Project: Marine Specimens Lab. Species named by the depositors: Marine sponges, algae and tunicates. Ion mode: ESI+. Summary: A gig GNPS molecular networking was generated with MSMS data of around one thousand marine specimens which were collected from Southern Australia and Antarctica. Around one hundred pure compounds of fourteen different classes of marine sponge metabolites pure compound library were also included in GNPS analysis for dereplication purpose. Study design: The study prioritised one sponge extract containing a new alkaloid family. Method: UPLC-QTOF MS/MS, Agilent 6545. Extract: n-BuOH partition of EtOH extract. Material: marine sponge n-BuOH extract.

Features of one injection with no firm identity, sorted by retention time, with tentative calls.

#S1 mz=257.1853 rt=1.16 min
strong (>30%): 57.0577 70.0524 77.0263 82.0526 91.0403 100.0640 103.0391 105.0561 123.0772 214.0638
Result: Formula candidates: C13H25N2O3+ (score 0.37, explains 75%). Fragments with one fitting formula: 103.0391 C4H7O3+.

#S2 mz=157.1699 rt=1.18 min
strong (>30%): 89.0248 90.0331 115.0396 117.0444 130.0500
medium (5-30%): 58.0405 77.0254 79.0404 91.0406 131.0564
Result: No annotation.

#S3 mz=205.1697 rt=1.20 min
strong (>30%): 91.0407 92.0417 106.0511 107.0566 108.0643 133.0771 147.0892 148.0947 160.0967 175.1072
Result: Ion formula C13H21N2+; adduct and structure open. A better scan would help confirm this. Some main peaks are unassigned, so the spectrum may be mixed.

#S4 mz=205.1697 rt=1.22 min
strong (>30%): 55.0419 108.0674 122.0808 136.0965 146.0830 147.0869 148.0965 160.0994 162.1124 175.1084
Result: Ion formula C13H21N2+; adduct and structure open. A better scan would help confirm this. Some main peaks are unassigned, so the spectrum may be mixed.

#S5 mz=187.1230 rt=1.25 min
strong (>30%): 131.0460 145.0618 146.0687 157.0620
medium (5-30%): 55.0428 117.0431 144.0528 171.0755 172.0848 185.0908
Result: Best ion formula, uncertain: C12H15N2+. A better scan would help confirm this. Some main peaks are unassigned, so the spectrum may be mixed.

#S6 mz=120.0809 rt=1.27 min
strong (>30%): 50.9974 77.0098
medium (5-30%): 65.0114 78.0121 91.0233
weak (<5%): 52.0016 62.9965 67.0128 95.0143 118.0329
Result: Ion formula C8H10N+; adduct and structure open. A better scan would help confirm this. Some main peaks are unassigned, so the spectrum may be mixed.

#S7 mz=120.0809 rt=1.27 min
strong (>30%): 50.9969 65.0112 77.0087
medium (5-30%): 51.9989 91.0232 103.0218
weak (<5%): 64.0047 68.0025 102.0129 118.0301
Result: Ion formula C8H10N+; adduct and structure open. A better scan would help confirm this. Some main peaks are unassigned, so the spectrum may be mixed.

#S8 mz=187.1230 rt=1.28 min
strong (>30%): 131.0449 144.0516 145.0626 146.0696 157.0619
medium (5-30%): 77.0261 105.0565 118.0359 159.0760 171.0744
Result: Ion formula C12H15N2+; adduct and structure open. A better scan would help confirm this. Some main peaks are unassigned, so the spectrum may be mixed.

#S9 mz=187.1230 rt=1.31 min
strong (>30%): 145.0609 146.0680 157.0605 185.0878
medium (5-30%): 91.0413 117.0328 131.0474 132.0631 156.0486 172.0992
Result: Ion formula C12H15N2+; adduct and structure open. A better scan would help confirm this. Some main peaks are unassigned, so the spectrum may be mixed.

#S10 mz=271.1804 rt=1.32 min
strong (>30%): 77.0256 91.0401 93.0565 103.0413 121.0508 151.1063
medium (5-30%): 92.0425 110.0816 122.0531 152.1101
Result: Fragments with one fitting formula: 151.1063 C5H15N2O3+.

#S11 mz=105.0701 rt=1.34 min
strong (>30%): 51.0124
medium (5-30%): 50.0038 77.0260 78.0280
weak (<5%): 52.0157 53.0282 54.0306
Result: Best ion formula, uncertain: C8H9+. Some main peaks are unassigned, so the spectrum may be mixed.

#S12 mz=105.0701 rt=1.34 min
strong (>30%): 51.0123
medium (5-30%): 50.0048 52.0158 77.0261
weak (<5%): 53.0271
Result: Best ion formula, uncertain: C8H9+. Some main peaks are unassigned, so the spectrum may be mixed.

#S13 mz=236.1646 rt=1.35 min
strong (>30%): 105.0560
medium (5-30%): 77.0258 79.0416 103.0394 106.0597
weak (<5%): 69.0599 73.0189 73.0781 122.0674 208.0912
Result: Likely formula C14H21NO2 ([M+H]+, ion C14H22NO2+). A better scan would help confirm this.
Possible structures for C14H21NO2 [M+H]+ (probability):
0.16 heptyl 4-aminobenzoate, CCCCCCCOC(=O)c1ccc(N)cc1
0.03 5-methylhexyl 4-aminobenzoate, CC(C)CCCCOC(=O)c1ccc(N)cc1
0.81 something else

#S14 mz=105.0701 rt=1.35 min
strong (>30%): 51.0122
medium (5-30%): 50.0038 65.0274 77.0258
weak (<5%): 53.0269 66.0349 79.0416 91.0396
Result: Best ion formula, uncertain: C8H9+. Some main peaks are unassigned, so the spectrum may be mixed.

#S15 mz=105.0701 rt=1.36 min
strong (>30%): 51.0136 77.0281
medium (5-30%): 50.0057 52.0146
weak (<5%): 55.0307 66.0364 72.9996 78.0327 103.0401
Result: Best ion formula, uncertain: C8H9+. Some main peaks are unassigned, so the spectrum may be mixed.

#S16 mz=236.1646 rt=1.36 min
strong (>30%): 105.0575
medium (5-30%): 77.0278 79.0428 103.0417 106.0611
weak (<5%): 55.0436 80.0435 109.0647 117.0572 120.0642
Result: Best ion formula, uncertain: C14H22NO2+. A better scan would help confirm this.
Possible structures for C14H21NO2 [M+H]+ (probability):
0.13 heptyl 4-aminobenzoate, CCCCCCCOC(=O)c1ccc(N)cc1
0.87 something else

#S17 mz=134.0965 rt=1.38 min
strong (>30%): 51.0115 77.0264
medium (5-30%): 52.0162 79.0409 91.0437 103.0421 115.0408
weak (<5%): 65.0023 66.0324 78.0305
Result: Ion formula C9H12N+; adduct and structure open. A better scan would help confirm this.

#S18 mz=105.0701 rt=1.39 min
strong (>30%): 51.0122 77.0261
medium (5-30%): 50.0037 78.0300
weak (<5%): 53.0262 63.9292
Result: Best ion formula, uncertain: C8H9+. Some main peaks are unassigned, so the spectrum may be mixed.

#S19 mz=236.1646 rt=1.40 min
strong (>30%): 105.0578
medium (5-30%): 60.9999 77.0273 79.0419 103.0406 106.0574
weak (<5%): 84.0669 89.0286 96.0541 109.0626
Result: Ion formula C14H22NO2+; adduct and structure open. A better scan would help confirm this.

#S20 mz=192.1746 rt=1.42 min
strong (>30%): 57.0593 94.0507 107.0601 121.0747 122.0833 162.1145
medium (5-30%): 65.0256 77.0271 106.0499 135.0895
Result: Ion formula C13H22N+; adduct and structure open. A better scan would help confirm this. Some main peaks are unassigned, so the spectrum may be mixed.

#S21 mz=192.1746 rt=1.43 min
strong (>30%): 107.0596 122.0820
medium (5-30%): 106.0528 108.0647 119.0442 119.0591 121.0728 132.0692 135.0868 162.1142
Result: Ion formula C13H22N+; adduct and structure open. A better scan would help confirm this. Some main peaks are unassigned, so the spectrum may be mixed.

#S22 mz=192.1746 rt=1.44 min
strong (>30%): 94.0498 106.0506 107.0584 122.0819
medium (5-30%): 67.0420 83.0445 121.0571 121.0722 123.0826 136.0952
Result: Ion formula C13H22N+; adduct and structure open. A better scan would help confirm this. Some main peaks are unassigned, so the spectrum may be mixed.

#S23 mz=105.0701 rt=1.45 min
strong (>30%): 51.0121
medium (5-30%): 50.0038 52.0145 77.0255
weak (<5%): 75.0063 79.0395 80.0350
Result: Best ion formula, uncertain: C8H9+. Some main peaks are unassigned, so the spectrum may be mixed.

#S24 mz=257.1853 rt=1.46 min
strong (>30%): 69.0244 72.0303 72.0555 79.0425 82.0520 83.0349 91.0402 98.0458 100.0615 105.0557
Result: No annotation.

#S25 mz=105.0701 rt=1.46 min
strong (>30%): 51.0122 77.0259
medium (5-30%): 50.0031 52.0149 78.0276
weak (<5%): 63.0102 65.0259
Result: Best ion formula, uncertain: C8H9+. Some main peaks are unassigned, so the spectrum may be mixed.

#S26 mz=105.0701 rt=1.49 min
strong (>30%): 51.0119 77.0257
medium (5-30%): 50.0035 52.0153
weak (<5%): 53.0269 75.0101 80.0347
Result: Best ion formula, uncertain: C8H9+. Some main peaks are unassigned, so the spectrum may be mixed.

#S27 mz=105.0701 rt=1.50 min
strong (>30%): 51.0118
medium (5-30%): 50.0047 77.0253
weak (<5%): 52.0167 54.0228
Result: Best ion formula, uncertain: C8H9+. Some main peaks are unassigned, so the spectrum may be mixed.

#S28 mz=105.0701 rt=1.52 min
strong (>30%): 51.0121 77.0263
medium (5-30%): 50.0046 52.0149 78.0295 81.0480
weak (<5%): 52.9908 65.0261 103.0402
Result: Best ion formula, uncertain: C8H9+. Some main peaks are unassigned, so the spectrum may be mixed.

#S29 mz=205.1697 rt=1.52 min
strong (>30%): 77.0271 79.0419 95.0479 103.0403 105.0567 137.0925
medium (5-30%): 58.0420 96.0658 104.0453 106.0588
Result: Formula candidates: C13H21N2+ (score 0.24, explains 41%).

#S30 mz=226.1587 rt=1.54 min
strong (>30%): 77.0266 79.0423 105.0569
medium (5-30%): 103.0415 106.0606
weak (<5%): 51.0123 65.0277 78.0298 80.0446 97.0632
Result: Best ion formula, uncertain: C16H20N+.
